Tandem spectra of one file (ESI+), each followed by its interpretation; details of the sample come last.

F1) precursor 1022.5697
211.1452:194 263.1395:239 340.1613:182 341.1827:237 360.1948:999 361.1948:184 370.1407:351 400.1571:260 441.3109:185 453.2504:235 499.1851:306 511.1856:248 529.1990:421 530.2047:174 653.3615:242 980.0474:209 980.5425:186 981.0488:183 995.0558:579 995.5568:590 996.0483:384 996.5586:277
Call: Losses from the precursor: HCN to 995.5568. RT 292 s.

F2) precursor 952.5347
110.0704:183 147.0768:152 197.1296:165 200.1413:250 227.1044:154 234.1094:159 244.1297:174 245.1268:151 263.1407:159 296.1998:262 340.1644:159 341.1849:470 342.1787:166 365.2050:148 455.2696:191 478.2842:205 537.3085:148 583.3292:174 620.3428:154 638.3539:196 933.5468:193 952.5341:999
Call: Low-mass fragments fit 110.0704 C5H8N3+. RT 294 s.

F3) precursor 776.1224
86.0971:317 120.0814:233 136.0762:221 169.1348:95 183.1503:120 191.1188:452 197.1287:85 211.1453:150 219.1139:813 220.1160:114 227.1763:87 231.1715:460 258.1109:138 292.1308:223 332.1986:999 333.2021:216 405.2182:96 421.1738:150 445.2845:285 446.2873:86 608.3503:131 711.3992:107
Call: Low-mass fragments fit 136.0762 C8H10NO+, 120.0814 C8H10N+, 86.0971 C5H12N+. RT 315 s.

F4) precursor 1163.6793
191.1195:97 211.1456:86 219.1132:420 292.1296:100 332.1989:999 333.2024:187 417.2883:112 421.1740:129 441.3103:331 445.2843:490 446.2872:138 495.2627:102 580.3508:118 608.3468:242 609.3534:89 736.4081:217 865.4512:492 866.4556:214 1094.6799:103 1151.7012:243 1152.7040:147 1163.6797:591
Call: No confident match or formula. RT 316 s.

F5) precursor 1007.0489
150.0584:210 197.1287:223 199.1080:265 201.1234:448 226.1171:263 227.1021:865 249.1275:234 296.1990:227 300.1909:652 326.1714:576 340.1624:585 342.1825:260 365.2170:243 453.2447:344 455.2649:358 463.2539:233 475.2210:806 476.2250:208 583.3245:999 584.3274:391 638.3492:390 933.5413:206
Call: No annotation. RT 328 s.

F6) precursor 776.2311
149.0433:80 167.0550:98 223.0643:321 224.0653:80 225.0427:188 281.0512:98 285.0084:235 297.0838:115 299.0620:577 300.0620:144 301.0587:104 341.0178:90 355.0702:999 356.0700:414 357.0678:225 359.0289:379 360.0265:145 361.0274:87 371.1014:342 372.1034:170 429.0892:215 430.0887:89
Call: Likely siloxane background ion. RT 627 s.

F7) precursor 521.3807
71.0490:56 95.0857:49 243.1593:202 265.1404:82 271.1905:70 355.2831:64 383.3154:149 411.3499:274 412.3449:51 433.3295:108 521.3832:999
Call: Ion formula C29H54NaO6+; adduct and structure open. RT 648 s.
Peaks:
- 71.0490 = C4H7O+
- 95.0857 = C7H11+
- 243.1593 = C13H23O4+
- 265.1404 = C13H22NaO4+
- 271.1905 = C15H27O4+
- 383.3154 = C23H43O4+ (C6H11NaO2 lost)
- 521.3832 = C29H54NaO6+ (precursor)

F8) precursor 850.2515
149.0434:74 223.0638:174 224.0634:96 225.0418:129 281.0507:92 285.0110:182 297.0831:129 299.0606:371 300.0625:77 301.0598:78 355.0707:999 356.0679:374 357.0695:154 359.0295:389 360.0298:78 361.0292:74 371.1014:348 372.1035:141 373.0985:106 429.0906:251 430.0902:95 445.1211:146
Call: Likely siloxane background ion. RT 653 s.

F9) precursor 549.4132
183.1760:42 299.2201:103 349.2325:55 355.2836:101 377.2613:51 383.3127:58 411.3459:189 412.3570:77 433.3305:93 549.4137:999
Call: Best ion formula, uncertain: C31H58NaO6+. RT 669 s.
Peaks:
- 355.2836 = C21H39O4+ (C10H19NaO2 lost)
- 383.3127 = C21H44NaO4+ (C10H14O2 lost)
- 433.3305 = C25H46NaO4+ (C6H12O2 lost)
- 549.4137 = C31H58NaO6+ (precursor)

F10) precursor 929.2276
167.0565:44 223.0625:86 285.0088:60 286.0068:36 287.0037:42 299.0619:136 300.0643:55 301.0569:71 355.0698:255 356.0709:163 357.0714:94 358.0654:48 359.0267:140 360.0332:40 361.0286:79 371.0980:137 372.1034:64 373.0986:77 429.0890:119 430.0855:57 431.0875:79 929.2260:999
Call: Likely siloxane background ion. RT 683 s.

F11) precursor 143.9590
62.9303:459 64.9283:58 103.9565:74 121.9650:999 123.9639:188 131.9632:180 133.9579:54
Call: Likely inorganic or metal-containing ion. RT 697 s.

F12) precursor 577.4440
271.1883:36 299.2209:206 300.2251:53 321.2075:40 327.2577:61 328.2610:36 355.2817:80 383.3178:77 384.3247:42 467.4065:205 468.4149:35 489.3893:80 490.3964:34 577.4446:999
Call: Best ion formula, uncertain: C33H62NaO6+. RT 704 s.
Peaks:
- 271.1883 = C13H28NaO4+
- 299.2209 = C17H31O4+
- 355.2817 = C19H40NaO4+
- 467.4065 = C27H56NaO4+ (C6H6O2 lost)
- 489.3893 = C29H54NaO4+ (C4H8O2 lost)
- 577.4446 = C33H62NaO6+ (precursor)

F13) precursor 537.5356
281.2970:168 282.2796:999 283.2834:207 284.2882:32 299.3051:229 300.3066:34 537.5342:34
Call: Tentatively N-[2-(hexadecanoylamino)ethyl]hexadecanamide, CCCCCCCCCCCCCCCC(=O)NCCNC(=O)CCCCCCCCCCCCCCC or a related isomer (C34H68N2O2, [M+H]+). Likely class: Fatty Acyls. RT 717 s.
Peaks:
- 282.2796 = C18H36NO+
- 299.3051 = C18H39N2O+
- 537.5342 = C34H69N2O2+ (precursor)
Possible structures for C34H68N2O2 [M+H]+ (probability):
- N-[2-(hexadecanoylamino)ethyl]hexadecanamide, CCCCCCCCCCCCCCCC(=O)NCCNC(=O)CCCCCCCCCCCCCCC: 0.68
- not listed: 0.32

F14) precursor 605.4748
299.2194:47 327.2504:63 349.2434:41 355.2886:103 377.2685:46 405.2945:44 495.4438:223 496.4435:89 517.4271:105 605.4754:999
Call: Best ion formula, uncertain: C35H66NaO6+. This scan alone may not settle the call. RT 745 s.

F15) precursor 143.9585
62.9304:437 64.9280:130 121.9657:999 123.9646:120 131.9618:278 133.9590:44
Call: Likely inorganic or metal-containing ion. RT 752 s.

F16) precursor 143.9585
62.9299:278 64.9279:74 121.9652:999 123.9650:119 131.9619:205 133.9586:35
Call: Likely inorganic or metal-containing ion. RT 767 s.

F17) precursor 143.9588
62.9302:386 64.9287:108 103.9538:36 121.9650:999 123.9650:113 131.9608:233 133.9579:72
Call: Likely inorganic or metal-containing ion. RT 770 s.

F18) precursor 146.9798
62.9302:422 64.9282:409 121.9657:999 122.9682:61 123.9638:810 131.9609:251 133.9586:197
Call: Likely inorganic or metal-containing ion. RT 784 s.

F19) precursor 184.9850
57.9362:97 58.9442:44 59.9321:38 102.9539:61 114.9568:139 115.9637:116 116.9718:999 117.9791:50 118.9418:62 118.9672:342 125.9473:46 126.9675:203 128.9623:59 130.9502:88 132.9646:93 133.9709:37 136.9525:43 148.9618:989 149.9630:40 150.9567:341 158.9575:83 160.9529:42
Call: Likely inorganic or metal-containing ion. RT 793 s.

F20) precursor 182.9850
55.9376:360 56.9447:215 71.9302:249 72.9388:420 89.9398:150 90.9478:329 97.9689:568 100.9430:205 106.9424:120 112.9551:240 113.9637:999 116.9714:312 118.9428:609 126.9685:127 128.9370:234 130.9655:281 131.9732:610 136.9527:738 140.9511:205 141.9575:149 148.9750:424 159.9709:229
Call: Likely inorganic or metal-containing ion. RT 801 s.

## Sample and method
Species: Bos taurus (cow) with fermenting bacteria
Instrument: maXis
Material: yogurt
Extract: ethanol-water (19:1)
Method: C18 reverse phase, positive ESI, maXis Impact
Brand: Sun Valley Dairy
Title: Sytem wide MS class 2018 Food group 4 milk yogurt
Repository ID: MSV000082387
